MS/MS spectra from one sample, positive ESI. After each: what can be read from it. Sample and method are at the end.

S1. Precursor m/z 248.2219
57.0704	8	C4H9+
69.0703	2
70.0655	2
80.9481	4
84.9598	2
88.0758	10	C4H10NO+
106.0864	100	C4H12NO2+
107.0896	2
124.0870	3
242.9076	4
248.2217	14	C13H30NO3+ (precursor)
Call: C13H30NO3+; most likely C13H29NO3 as [M+H]+. No structure assigned. Class: Organonitrogen compounds. Estimated probability 0.82. Observed at 1.8 min.

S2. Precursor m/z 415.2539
81.0700	10	C6H9+
84.0809	8
87.0440	2
89.0598	27	C4H9O2+
99.0441	6	C5H7O2+
102.0914	8
115.0391	6	C5H7O3+
123.1169	35	C9H15+
133.0860	15	C6H13O3+
145.0499	2
159.0653	26	C7H11O4+
176.0918	4
177.1123	3
202.1075	9
216.1234	100
242.1390	5
Call: Ion formula C18H39O10+; adduct and structure open. Estimated probability 1.00. Observed at 1.9 min.

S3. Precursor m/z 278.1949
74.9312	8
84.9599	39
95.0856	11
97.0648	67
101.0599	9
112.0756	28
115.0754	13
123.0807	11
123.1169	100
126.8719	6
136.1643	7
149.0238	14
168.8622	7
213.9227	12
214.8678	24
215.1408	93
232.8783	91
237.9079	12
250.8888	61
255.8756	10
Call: Ion formula probably C13H28NO5+. This scan alone may not settle the call. Some main peaks are unassigned, so the spectrum may be mixed. Observed at 1.8 min.

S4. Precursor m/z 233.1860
80.9480	4
83.0857	2
84.9597	16
99.8632	3
107.0861	4
114.0916	10	C6H12NO+
135.0804	3
152.9039	2
153.0913	13
170.1177	100	C9H16NO2+ loss of C2H9NO
171.1211	4
174.1291	4
188.1280	14	C9H18NO3+ loss of C2H7N
204.9343	4
210.9507	34
215.1197	5
215.1446	4
216.1396	21
228.9608	5
Call: C11H25N2O3+; most likely C11H21NO3 as [M+NH4]+. No structure assigned. Estimated probability 0.83. Observed at 1.9 min.
Possible structures for C11H21NO3 [M+NH4]+ (probability): ethyl 9-amino-9-oxononanoate, CCOC(=O)CCCCCCCC(N)=O (0.41); CN(C)C(=O)CCCCCCCC(=O)O (in silico) (0.03); none of these (0.56)

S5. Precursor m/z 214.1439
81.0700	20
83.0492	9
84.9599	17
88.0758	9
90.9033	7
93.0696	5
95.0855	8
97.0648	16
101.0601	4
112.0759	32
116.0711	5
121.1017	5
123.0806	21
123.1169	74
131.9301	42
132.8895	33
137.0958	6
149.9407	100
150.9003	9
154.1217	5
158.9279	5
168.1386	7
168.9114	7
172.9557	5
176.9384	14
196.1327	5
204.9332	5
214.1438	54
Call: Ion formula C11H20NO3+; adduct and structure open. Observed at 1.8 min.

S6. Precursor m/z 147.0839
55.0548	30	C4H7+ loss of C3H8OS
61.0112	2	C2H5S+ loss of C5H10O
62.9903	21	CH3OS+ loss of C6H12
65.0060	4	CH5OS+ loss of C6H10
67.0548	1
69.0338	4	C4H5O+ loss of C3H10S
69.0702	8	C5H9+ loss of C2H6OS
73.0109	4	C3H5S+ loss of C4H10O
77.0058	29	C2H5OS+ loss of C5H10
83.0858	5	C6H11+ loss of CH4OS
84.9601	3
85.0287	2
85.1013	10	C6H13+ loss of CH2OS
87.0264	4	C4H7S+ loss of C3H8O
88.9527	6
91.0213	7	C3H7OS+ loss of C4H8
95.0856	7	C7H11+ loss of H4OS
97.0078	2
97.1013	29	C7H13+ loss of H2OS
98.1047	2
103.0390	2
111.0444	1
122.0197	4
123.0228	1
123.9647	3
124.0151	17
142.0257	2
147.0839	100	C7H15OS+ (precursor)
Call: C7H15OS+; most likely C7H14OS as [M+H]+. No structure assigned. Estimated probability 0.84. Observed at 1.9 min.

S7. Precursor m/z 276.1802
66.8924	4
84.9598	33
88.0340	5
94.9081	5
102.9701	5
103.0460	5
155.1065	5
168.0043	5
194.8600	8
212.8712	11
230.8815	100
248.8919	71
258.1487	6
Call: Ion formula C13H26NO5+; adduct and structure open. This scan alone may not settle the call. Observed at 1.9 min.

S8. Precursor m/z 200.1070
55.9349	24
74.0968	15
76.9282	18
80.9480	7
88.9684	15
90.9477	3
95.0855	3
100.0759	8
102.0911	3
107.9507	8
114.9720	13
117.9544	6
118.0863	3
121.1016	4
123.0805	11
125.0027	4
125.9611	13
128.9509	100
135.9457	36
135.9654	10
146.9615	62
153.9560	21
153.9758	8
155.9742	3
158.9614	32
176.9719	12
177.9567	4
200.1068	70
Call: Ion formula probably C13H14NO+. This scan alone may not settle the call. Some main peaks are unassigned, so the spectrum may be mixed. Observed at 1.8 min.

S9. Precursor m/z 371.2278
87.0443	4	C4H7O2+
89.0598	100	C4H9O2+ (*CCOCCO)
90.0631	3
133.0860	50	C6H13O3+ (*CCOCCOCCO)
177.1124	11	C8H17O4+ (*CCOCCOCCOCCO)
371.2297	3	C16H35O9+ (precursor)
Call: [M+H]+ of C16H34O9, probably Octaethylene glycol, OCCOCCOCCOCCOCCOCCOCCOCCO. Estimated probability 0.74. Observed at 1.8 min.
Possible structures for C16H34O9 [M+H]+ (probability): Octaethylene glycol, OCCOCCOCCOCCOCCOCCOCCOCCO (0.74); none of these (0.26)

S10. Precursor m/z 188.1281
55.0547	9	C4H7+
67.0546	5	C5H7+
69.0340	2
69.0702	6	C5H9+
79.0545	9	C6H7+
81.0701	4
83.0857	19	C6H11+
86.0603	4
88.0216	5
93.0699	11	C7H9+ loss of C2H9NO3
97.1012	30	C7H13+ loss of C2H5NO3
107.0856	38	C8H11+ loss of CH7NO3
109.1012	5	C8H13+ loss of CH5NO3
111.0804	37	C7H11O+ loss of C2H7NO2
124.1123	13	C8H14N+ loss of CH2O2 + H2O
125.0962	70	C8H13O+ loss of CH5NO2
135.0804	27	C9H11O+ loss of 2 H2O + NH3
142.1227	20	C8H16NO+ loss of CH2O2
147.0836	6
152.1067	11	C9H14NO+ loss of 2 H2O
153.0910	34	C9H13O2+ loss of H2O + NH3
165.9823	4
170.1177	100	C9H16NO2+ loss of H2O
171.1015	8	C9H15O3+ loss of NH3
171.1207	5
Call: [M+H]+ of C9H17NO3; best candidate, uncertain: 9-amino-9-oxononanoic acid, NC(=O)CCCCCCCC(=O)O. Estimated probability 0.52. Observed at 1.9 min.
Possible structures for C9H17NO3 [M+H]+ (probability): 9-amino-9-oxononanoic acid, NC(=O)CCCCCCCC(=O)O (0.52); 8-amino-7-oxononanoic acid, CC(N)C(=O)CCCCCC(=O)O (0.07); 8-amino-2-methyl-8-oxooctanoic acid, CC(CCCCCC(N)=O)C(=O)O (0.05); none of these (0.36)

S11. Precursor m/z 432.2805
87.0442	5	C4H7O2+
89.0598	100	C4H9O2+ (*CCOCCO)
131.0703	2
133.0860	59	C6H13O3+ (*CCOCCOCCO)
177.1122	16	C8H17O4+ (*CCOCCOCCOCCO)
221.1387	3
415.2539	11	C18H39O10+ loss of NH3
Call: [M+NH4]+ of C18H38O10, probably Nonaethylene glycol, OCCOCCOCCOCCOCCOCCOCCOCCOCCO. Estimated probability 0.88. Observed at 1.9 min.
Possible structures for C18H38O10 [M+NH4]+ (probability): Nonaethylene glycol, OCCOCCOCCOCCOCCOCCOCCOCCOCCO (0.88); none of these (0.12)

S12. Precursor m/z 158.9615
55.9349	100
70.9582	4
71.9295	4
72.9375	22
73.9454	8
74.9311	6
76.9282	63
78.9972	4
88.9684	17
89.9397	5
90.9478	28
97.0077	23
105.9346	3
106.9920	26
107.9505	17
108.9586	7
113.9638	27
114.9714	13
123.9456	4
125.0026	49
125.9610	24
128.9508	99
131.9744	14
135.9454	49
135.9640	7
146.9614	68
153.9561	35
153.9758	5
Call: Likely inorganic or metal-containing ion. Estimated probability 0.80. Observed at 1.9 min.

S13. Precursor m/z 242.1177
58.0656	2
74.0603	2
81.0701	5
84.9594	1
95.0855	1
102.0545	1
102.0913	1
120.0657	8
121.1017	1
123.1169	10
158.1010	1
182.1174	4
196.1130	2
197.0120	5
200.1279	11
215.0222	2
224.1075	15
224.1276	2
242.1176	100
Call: [M+H]+ of C15H15NO2; a weak lead is Mefenamic acid, Cc1cccc(Nc2ccccc2C(=O)O)c1C or something close to it. Observed at 1.9 min.

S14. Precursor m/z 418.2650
59.0498	3
73.0288	2
73.0651	3
80.9480	3
87.0442	100	C4H7O2+
89.0599	37	C4H9O2+
95.0494	2
113.0599	6	C6H9O2+
131.0703	16	C6H11O3+
133.0859	23	C6H13O3+
175.0960	12	C8H15O4+
177.1125	5	C8H17O4+
351.2031	6	C16H31O8+ loss of CH9NO2
Call: [M+NH4]+ of C17H36O10; a weak lead is COC(O)COCCOCCOCCOCCOCCOCCOCCO or something close to it. Estimated probability 0.51. Observed at 1.8 min.
Possible structures for C17H36O10 [M+NH4]+ (probability): COC(O)COCCOCCOCCOCCOCCOCCOCCO (0.17); none of these (0.83)

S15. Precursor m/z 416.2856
87.0442	5	C4H7O2+
89.0598	100	C4H9O2+
107.0703	2
131.0706	2
133.0860	78	C6H13O3+
134.0898	3
177.1124	31	C8H17O4+
221.1382	5	C10H21O5+
283.1747	5	C12H27O7+
327.2016	4	C14H31O8+ loss of C4H11NO
371.2279	46	C16H35O9+ loss of C2H7N
372.2309	4
416.2862	9	C18H42NO9+ (precursor)
Call: C18H42NO9+; most likely C18H38O9 as [M+NH4]+. No structure assigned. Estimated probability 0.84. Observed at 1.8 min.
Possible structures for C18H38O9 [M+NH4]+ (probability): 3,6,9,12,15,18,21,24-octaoxahexacosan-1-ol, CCOCCOCCOCCOCCOCCOCCOCCOCCO (0.41); none of these (0.59)

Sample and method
Source given for the study: environmental samples
Instrument: Q Exactive
Preparation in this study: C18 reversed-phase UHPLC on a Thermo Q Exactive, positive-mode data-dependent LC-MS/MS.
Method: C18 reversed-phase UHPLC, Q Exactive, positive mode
Study: EMP 500 Metabolomics
Tags: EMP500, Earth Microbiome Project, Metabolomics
